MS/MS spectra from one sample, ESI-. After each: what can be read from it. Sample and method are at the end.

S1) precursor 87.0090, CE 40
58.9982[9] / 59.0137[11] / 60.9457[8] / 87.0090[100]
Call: Tentative composition C3H3O3-. It comes off at 8.0 min.

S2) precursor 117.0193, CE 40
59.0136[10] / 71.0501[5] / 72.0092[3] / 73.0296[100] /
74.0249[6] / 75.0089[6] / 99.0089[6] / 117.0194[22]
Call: [M-H]- of C4H6O4, probably Succinic acid, O=C(O)CCC(=O)O. Confidence 0.78. It comes off at 8.2 min.
Fragment ions: 117.0194: precursor; 99.0089: C4H3O3- (H2O lost); 75.0089: C2H3O3- (C2H2O lost); 73.0296: C3H5O2- (CO2 lost); 59.0136: C2H3O2- acetate or sugar cross-ring ion
Candidates for C4H6O4 [M-H]-, with the chance of each: Succinic acid, O=C(O)CCC(=O)O: 78%; something else: 22%

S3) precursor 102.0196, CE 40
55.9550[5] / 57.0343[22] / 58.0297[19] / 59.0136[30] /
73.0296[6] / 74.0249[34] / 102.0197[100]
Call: Tentatively N-formylglycine, O=CNCC(=O)O (C3H5NO3, [M-H]-). Likely class: Carboxylic acids and derivatives. Confidence 0.69. It comes off at 8.2 min.
Fragment ions: 102.0197: precursor; 74.0249: C2H4NO2- (CO lost); 59.0136: C2H3O2- (HNCO lost); 58.0297: C2H4NO- (CO2 lost)
Candidates for C3H5NO3 [M-H]-, with the chance of each: N-formylglycine, O=CNCC(=O)O: 69%; something else: 31%

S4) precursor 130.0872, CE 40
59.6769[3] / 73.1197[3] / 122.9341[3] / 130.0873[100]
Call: Composition C6H12NO2-; not identified further. This scan alone may not settle the call. It comes off at 8.3 min.

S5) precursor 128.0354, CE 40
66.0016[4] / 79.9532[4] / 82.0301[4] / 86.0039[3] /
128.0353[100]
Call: Composition C5H6NO3-; not identified further. It comes off at 8.3 min.

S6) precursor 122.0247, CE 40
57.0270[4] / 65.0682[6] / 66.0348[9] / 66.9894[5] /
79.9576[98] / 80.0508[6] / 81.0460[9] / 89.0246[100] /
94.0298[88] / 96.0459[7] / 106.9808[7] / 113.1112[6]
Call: Ion C6H4NO2-, likely [M-H]- of C6H5NO2; structure open. Some main peaks are unassigned, so the spectrum may be mixed. It comes off at 8.3 min.

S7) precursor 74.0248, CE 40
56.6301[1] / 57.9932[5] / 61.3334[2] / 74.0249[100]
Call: Tentatively Acetohydroxamic acid, CC(=O)NO (C2H5NO2, [M-H]-). Likely class: Carboxylic acids and derivatives. This scan alone may not settle the call. Confidence 0.69. It comes off at 8.4 min.
Fragment ions: 74.0249: precursor; 57.9932: CNO2- (CH4 lost)
Candidates for C2H5NO2 [M-H]-, with the chance of each: Acetohydroxamic acid, CC(=O)NO: 69%; Glycine, NCC(=O)O: 3%; something else: 28%

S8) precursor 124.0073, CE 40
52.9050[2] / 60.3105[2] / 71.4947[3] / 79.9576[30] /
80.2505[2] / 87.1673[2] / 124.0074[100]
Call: [M-H]- of C2H7NO3S, probably Taurine, NCCS(=O)(=O)O. Likely class: Organic sulfonic acids and derivatives. This scan alone may not settle the call. Confidence 0.84. It comes off at 8.5 min.
Candidates for C2H7NO3S [M-H]-, with the chance of each: Taurine, NCCS(=O)(=O)O: 84%; something else: 16%

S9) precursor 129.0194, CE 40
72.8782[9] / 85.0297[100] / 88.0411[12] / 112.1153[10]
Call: Ion C5H5O4-, likely [M-H]- of C5H6O4; structure open. Confidence 0.83. The spectrum may be mixed. It comes off at 8.5 min.
Fragment ions: 85.0297: C4H5O2- (CO2 lost)
Candidates for C5H6O4 [M-H]-, with the chance of each: Itaconic acid, C=C(CC(=O)O)C(=O)O: 30%; Citraconic acid, CC(=CC(=O)O)C(=O)O: 6%; something else: 64%

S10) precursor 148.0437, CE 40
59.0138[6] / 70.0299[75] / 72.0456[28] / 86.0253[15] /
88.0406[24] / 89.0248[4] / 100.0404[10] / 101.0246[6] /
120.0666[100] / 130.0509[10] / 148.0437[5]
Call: Composition C5H10NO2S-; not identified further. Likely class: Carboxylic acids and derivatives. Confidence 0.94. It comes off at 8.6 min.
Fragment ions: 148.0437: precursor; 100.0404: C4H6NO2- (CH4S lost); 88.0406: C3H6NO2- (C2H4S lost); 86.0253: C3H4NO2- (C2H6S lost); 72.0456: C3H6NO- (C2H4OS lost); 70.0299: C3H4NO- (C2H6OS lost); 59.0138: C2H3O2- (C3H7NS lost)

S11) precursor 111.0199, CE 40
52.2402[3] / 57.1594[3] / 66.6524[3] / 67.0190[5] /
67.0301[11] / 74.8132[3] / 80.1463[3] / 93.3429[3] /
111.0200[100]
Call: Composition C4H3N2O2-; not identified further. This scan alone may not settle the call. It comes off at 8.6 min.

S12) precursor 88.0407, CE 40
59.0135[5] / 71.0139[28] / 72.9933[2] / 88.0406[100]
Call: Ion C3H6NO2-, likely [M-H]- of C3H7NO2; structure open. Confidence 0.79. It comes off at 8.6 min.
Fragment ions: 88.0406: precursor; 71.0139: C3H3O2- (NH3 lost); 59.0135: C2H3O2- (CH3N lost)
Candidates for C3H7NO2 [M-H]-, with the chance of each: Alanine, CC(N)C(=O)O: 21%; beta-Alanine, NCCC(=O)O: 7%; something else: 72%

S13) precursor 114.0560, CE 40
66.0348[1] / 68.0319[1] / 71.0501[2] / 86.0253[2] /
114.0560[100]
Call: Ion C5H8NO2-, likely [M-H]- of C5H9NO2; structure open. Confidence 0.87. It comes off at 8.6 min.
Fragment ions: 114.0560: precursor; 86.0253: C3H4NO2- (C2H4 lost); 71.0501: C4H7O- (HNCO lost); 66.0348: C4H4N- (CH4O2 lost)

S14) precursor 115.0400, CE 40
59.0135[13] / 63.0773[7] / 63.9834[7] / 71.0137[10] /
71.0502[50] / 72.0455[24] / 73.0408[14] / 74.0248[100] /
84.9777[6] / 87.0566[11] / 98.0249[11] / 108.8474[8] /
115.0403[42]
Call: Composition C5H7O3-; not identified further. It comes off at 8.6 min.

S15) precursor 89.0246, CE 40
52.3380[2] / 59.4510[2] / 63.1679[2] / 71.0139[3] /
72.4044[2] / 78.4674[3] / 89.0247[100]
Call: Composition C3H5O3-; not identified further. Possibly formed in the source. It comes off at 8.7 min.

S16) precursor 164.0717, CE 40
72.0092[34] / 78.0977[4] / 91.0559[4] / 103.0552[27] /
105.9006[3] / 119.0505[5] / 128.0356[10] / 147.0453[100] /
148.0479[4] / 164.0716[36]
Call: [M-H]- of C9H11NO2, probably Phenylalanine, NC(Cc1ccccc1)C(=O)O. Likely class: Carboxylic acids and derivatives. Confidence 0.73. It comes off at 8.7 min.
Fragment ions: 164.0716: precursor; 147.0453: C9H7O2- (NH3 lost); 119.0505: C8H7O- (CH3NO lost); 103.0552: C8H7- (CH3NO2 lost); 72.0092: C2H2NO2- (C7H8 lost)
Candidates for C9H11NO2 [M-H]-, with the chance of each: Phenylalanine, NC(Cc1ccccc1)C(=O)O: 73%; something else: 27%

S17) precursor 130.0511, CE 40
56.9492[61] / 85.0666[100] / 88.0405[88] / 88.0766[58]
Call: Tentative composition C5H8NO3-. The spectrum may be mixed. It comes off at 8.8 min.

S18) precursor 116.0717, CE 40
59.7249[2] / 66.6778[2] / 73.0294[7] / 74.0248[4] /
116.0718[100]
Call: Composition C5H10NO2-; not identified further. Likely class: Carboxylic acids and derivatives. Confidence 1.00. It comes off at 8.9 min.
Fragment ions: 116.0718: precursor; 74.0248: C2H4NO2- (C3H6 lost); 73.0294: C3H5O2- (C2H5N lost)

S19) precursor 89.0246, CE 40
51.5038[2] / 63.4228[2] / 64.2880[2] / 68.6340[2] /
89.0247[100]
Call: Tentative composition C3H5O3-. This scan alone may not settle the call. It comes off at 9.1 min.

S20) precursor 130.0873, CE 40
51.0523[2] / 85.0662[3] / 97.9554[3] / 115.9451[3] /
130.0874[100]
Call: Composition C6H12NO2-; not identified further. It comes off at 9.1 min.

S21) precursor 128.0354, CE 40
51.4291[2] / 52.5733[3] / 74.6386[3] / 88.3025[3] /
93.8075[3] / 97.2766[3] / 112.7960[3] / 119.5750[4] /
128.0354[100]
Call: Composition C5H6NO3-; not identified further. This scan alone may not settle the call. It comes off at 9.1 min.

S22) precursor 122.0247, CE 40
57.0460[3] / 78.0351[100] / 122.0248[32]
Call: Ion C6H4NO2-, likely [M-H]- of C6H5NO2; structure open. This scan alone may not settle the call. Confidence 0.92. It comes off at 9.1 min.
Fragment ions: 122.0248: precursor; 78.0351: C5H4N- (CO2 lost)
Candidates for C6H5NO2 [M-H]-, with the chance of each: nicotinic acid, O=C(O)c1cccnc1: 47%; Isonicotinic acid, O=C(O)c1ccncc1: 7%; something else: 46%

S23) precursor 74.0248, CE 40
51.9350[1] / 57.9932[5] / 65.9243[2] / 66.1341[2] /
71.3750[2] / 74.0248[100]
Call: Ion C2H4NO2-, likely [M-H]- of C2H5NO2; structure open. It comes off at 9.1 min.

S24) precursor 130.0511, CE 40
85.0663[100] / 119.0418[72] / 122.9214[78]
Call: Tentative composition C5H8NO3-. The spectrum may be mixed. It comes off at 9.1 min.

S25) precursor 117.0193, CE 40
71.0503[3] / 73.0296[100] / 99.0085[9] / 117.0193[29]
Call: [M-H]- of C4H6O4, probably Succinic acid, O=C(O)CCC(=O)O. Confidence 0.78. It comes off at 9.2 min.
Fragment ions: 117.0193: precursor; 99.0085: C4H3O3- (H2O lost); 73.0296: C3H5O2- (CO2 lost)
Candidates for C4H6O4 [M-H]-, with the chance of each: Succinic acid, O=C(O)CCC(=O)O: 78%; something else: 22%

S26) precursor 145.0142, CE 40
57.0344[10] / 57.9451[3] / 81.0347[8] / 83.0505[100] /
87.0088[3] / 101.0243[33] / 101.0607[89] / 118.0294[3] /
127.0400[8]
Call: Composition C5H5O5-; not identified further. Some main peaks are unassigned, so the spectrum may be mixed. The spectrum may be mixed. It comes off at 9.2 min.

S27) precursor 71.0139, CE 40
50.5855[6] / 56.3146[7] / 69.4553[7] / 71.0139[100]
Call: Composition C3H3O2-; not identified further. Possibly formed in the source. It comes off at 9.3 min.

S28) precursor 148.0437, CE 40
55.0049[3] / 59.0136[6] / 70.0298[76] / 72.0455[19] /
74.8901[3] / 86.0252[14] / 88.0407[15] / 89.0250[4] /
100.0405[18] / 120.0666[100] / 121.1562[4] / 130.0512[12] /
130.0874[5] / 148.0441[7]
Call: Composition C5H10NO2S-; not identified further. Likely class: Carboxylic acids and derivatives. Confidence 0.94. It comes off at 9.3 min.
Fragment ions: 148.0441: precursor; 100.0405: C4H6NO2- (CH4S lost); 88.0407: C3H6NO2- (C2H4S lost); 86.0252: C3H4NO2- (C2H6S lost); 72.0455: C3H6NO- (C2H4OS lost); 70.0298: C3H4NO- (C2H6OS lost); 59.0136: C2H3O2- (C3H7NS lost)

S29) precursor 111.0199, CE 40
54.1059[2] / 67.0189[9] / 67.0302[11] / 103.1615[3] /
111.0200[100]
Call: Composition C4H3N2O2-; not identified further. This scan alone may not settle the call. It comes off at 9.4 min.

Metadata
Organism: Mus musculus
Mass spectrometer: Thermo Q Exactive Orbitrap
Study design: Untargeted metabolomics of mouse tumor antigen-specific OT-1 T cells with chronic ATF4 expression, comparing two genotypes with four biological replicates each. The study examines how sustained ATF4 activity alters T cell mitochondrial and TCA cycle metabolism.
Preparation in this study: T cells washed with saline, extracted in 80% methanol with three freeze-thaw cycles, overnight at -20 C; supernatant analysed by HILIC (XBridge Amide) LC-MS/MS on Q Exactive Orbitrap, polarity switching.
Sample metadata: extract: 80% methanol; material: T cells; chromatography: HILIC; XBridge Amide (100 x 4.6mm,3.5um)
